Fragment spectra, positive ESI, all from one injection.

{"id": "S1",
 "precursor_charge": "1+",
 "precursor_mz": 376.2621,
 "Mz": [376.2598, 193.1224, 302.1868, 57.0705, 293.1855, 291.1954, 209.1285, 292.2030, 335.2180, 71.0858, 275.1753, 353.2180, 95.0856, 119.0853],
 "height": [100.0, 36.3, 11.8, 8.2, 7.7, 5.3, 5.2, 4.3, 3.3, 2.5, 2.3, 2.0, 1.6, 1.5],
 "annotation": ["C21H34N3O3+ (precursor)", "C12H17O2+", "C17H24N3O2+", "C4H9+", "C16H25N2O3+", "C18H27O3+", "C11H17N2O2+", "C16H26N3O2+", "", "C5H11+", "C16H23N2O2+", "", "C7H11+", "C9H11+"]}
Result: Likely formula C21H33N3O3 ([M+H]+, ion C21H34N3O3+). (p = 0.76). tR 669 s.
Candidates for C21H33N3O3 [M+H]+, with the chance of each: CC(C)(C)C(=O)Nc1cc(NC(=O)C(C)(C)C)cc(NC(=O)C(C)(C)C)c1 (0.33); none of these (0.67)

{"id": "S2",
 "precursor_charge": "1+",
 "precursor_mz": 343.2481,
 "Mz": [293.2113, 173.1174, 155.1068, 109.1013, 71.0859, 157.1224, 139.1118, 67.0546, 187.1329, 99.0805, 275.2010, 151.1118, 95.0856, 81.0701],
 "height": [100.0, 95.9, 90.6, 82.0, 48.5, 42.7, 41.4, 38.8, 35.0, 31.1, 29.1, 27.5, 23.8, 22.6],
 "annotation": ["C18H29O3+", "C9H17O3+", "C9H15O2+", "C8H13+", "C5H11+", "C9H17O2+", "C9H15O+", "C5H7+", "C10H19O3+", "C6H11O+", "C18H27O2+", "C10H15O+", "C7H11+", "C6H9+"]}
Result: Tentatively the lipid FA 18:2;O3 methyl ester (C19H34O5, [M+H]+). (p = 0.51). tR 666 s.

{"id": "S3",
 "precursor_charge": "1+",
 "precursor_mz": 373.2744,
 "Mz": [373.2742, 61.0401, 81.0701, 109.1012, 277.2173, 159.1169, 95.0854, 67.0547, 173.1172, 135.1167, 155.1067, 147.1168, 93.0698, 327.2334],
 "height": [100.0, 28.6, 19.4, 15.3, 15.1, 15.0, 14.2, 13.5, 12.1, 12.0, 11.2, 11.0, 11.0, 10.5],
 "annotation": ["C24H37O3+ (precursor)", "", "C6H9+", "C8H13+", "C18H29O2+", "C12H15+", "C7H11+", "C5H7+", "C9H17O3+", "C10H15+", "C9H15O2+", "C11H15+", "C7H9+", "C22H31O2+"]}
Result: Tentative composition C24H37O3+. (p = 0.88). tR 668 s.

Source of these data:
Species: Bacteroides thetaiotaomicron
Mass spectrometer: Q Exactive
Run details: method: C18 reverse phase, positive mode, Q Exactive; medium: PSB; treatment: Tomato extract; extract: C18 SPE, methanol-water (1:1); time: 0 h; strain: VPI-5482
Dataset: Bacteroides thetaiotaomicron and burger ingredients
